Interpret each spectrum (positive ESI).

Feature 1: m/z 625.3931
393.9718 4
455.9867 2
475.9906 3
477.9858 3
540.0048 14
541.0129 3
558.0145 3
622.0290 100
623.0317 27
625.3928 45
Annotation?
Ion formula probably C32H58NaO10+. This ion alone may not settle the call. Much of the strong signal is not assigned to this ion. Elutes at 10.4 min.

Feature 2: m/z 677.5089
327.3423 2
417.2653 2
435.2812 7 C22H40N2NaO5+
443.3500 3 C27H48NaO3+
444.3570 2
536.5624 2
537.5396 2
590.4769 11 C36H64NO5+ loss of CH6NNaO2
591.4765 5
659.4999 5
675.5195 4
677.5078 100 C37H70N2NaO7+ (precursor)
Which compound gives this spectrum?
Ion C37H70N2NaO7+, likely [M+Na]+ of C37H70N2O7; structure open. Likely class: Carboxylic acids and derivatives. A better scan would help confirm this. Confidence 0.92. Elutes at 10.0 min.
Structure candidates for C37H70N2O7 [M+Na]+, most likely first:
0.43 CC(C)CCCCCCCCCCCC(=O)OC(CCCCCCCCCCCC(C)C)CC(=O)NCC(=O)NC(CO)C(=O)O
0.06 NAGlySer 15:0/17:0, CCCCCCCCCCCCCCC(=O)OC(CCCCCCCC)CCCCCCCC(=O)NCC(=O)NC(CO)C(=O)O
0.04 CCCC(C)CCCCCCCCCC(CC(=O)NCC(=O)NC(CO)C(=O)O)OC(=O)CCCCCCCCCCCC(C)C
0.47 not listed

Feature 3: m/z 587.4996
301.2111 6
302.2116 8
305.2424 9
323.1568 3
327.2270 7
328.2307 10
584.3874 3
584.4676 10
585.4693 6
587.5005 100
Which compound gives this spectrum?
Ion formula probably C36H68NaO4+. Elutes at 11.4 min.

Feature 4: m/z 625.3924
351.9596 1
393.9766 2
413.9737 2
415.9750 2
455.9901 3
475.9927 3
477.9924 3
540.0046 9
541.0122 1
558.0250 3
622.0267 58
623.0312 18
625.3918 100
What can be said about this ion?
Ion formula C32H58NaO10+; adduct and structure open. This ion alone may not settle the call. Elutes at 11.5 min.

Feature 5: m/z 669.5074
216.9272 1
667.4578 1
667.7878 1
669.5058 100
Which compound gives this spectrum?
Reads as inorganic or metal-containing ion. A better scan would help confirm this. Confidence 0.78. Elutes at 10.6 min.

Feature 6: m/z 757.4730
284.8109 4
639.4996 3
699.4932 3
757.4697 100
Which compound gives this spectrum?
Ion formula probably C38H70NaO13+. This ion alone may not settle the call. Elutes at 9.9 min.

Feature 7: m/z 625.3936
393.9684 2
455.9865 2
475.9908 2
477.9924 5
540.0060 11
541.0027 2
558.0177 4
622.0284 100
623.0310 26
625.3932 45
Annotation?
Ion formula probably C32H58NaO10+. This ion alone may not settle the call. Much of the strong signal is not assigned to this ion. Elutes at 10.4 min.

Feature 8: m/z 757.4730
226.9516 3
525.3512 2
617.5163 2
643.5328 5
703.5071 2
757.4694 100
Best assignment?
Ion formula probably C38H70NaO13+. This ion alone may not settle the call. Elutes at 11.5 min.

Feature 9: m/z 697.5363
227.2021 2
323.2554 11 C18H36NaO3+
324.2579 2
397.2713 2 C24H38NaO3+
398.2724 1
415.3137 1
697.5380 100 C42H74NaO6+ (precursor)
Annotation?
Ion C42H74NaO6+, likely [M+Na]+ of C42H74O6; structure open. Confidence 0.79. Elutes at 9.6 min.
Structure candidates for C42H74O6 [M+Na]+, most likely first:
0.14 CCCCCCC(O)CCCCCCCCCCC(=O)OC1CCC2(C)C(CCC3C2CC(O)C2(C)C(C(C)CCC(=O)O)CCC32)C1 (in silico)
0.04 CCCCCCC(O)CCCCCCCCCCC(=O)OC1CCC2(C)C(C1)CC(O)C1C2CCC2(C)C(C(C)CCC(=O)O)CCC12 (in silico)
0.82 not listed

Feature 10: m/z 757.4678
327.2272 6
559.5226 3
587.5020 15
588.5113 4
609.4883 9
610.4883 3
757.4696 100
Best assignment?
Ion formula probably C38H70NaO13+. This ion alone may not settle the call. Elutes at 11.4 min.

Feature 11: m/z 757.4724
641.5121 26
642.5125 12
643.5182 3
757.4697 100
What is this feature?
Ion formula probably C39H70N2O10P+. A better scan would help confirm this. Elutes at 11.2 min.

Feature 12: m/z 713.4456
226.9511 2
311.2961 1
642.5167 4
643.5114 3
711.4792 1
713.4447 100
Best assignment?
Ion formula probably C36H66NaO12+. This ion alone may not settle the call. Elutes at 11.0 min.

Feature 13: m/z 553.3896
263.1989 6 C17H27O2+
312.1729 2
313.1811 100
314.1822 25
315.1801 11
429.3355 4
478.4953 2
550.6280 21
551.3077 3
551.6333 14
553.3892 42 C30H58NaO5S+ (precursor)
Annotation?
Ion formula probably C30H58NaO5S+. Confidence 0.71. Elutes at 9.8 min.
Structure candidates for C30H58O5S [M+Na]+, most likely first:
0.37 Didodecyl 3,3'-sulphinylbispropionate, CCCCCCCCCCCCOC(=O)CC[S+]([O-])CCC(=O)OCCCCCCCCCCCC
0.63 not listed

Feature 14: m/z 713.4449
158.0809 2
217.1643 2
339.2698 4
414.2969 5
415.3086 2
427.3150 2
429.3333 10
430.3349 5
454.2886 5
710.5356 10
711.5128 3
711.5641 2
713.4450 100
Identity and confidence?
Ion formula probably C36H66NaO12+. This ion alone may not settle the call. Elutes at 9.8 min.

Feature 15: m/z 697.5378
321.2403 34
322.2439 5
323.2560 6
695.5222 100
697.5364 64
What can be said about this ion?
Ion formula probably C42H74NaO6+. Elutes at 9.6 min.

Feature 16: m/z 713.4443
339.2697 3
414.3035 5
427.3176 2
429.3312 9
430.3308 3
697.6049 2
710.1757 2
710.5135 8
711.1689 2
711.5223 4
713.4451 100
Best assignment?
Ion formula probably C36H66NaO12+. This ion alone may not settle the call. Elutes at 9.8 min.

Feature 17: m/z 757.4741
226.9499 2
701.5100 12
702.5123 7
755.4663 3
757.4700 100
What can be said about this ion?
Ion formula probably C39H70N2O10P+. A better scan would help confirm this. Elutes at 11.0 min.

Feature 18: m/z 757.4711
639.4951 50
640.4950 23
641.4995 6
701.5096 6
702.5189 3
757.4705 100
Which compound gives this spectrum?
Ion formula probably C38H70NaO13+. This ion alone may not settle the call. Elutes at 10.7 min.

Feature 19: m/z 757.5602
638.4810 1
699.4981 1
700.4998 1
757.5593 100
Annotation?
Ion formula probably C44H78NaO8+. This ion alone may not settle the call. Elutes at 10.4 min.

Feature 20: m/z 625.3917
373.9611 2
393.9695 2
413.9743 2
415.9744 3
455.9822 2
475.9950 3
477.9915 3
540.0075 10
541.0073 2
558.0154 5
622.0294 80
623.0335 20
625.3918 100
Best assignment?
Ion formula C32H58NaO10+; adduct and structure open. This ion alone may not settle the call. Elutes at 10.9 min.

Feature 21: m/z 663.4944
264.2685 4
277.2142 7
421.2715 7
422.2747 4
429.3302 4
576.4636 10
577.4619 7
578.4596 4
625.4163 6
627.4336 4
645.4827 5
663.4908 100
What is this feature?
Ion formula probably C36H68N2NaO7+. A better scan would help confirm this. Elutes at 9.9 min.

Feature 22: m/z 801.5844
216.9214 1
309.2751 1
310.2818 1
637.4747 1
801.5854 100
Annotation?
Ion formula probably C46H82NaO9+. This ion alone may not settle the call. Elutes at 10.4 min.

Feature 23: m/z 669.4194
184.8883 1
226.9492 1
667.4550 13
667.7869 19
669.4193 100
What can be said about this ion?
Ion formula C34H62NaO11+; adduct and structure open. This ion alone may not settle the call. Elutes at 10.4 min.

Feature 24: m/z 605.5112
184.8908 1
236.2389 4
321.2411 2 C20H33O3+
323.2558 40
324.2604 13
325.2638 2
603.4294 3
603.4952 12
605.5116 100 C36H70NaO5+ (precursor)
What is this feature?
Ion C36H70NaO5+, likely [M+Na]+ of C36H70O5; structure open. This ion alone may not settle the call. Confidence 0.85. Elutes at 10.2 min.

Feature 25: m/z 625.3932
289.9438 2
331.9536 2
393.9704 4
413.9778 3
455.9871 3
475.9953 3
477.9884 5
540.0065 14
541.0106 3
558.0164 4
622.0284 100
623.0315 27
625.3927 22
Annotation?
Ion formula probably C32H58NaO10+. This ion alone may not settle the call. Much of the strong signal is not assigned to this ion. Elutes at 10.0 min.

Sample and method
Sample origin: Homo sapiens
Mass spectrometer: maXis
Preparation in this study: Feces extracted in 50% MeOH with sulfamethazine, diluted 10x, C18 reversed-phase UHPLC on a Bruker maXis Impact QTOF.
Method: C18 RP-UHPLC, Bruker maXis Impact
Clinical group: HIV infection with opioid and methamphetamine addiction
Material: feces
Extract: 50% methanol
Treatment: with buffer
Data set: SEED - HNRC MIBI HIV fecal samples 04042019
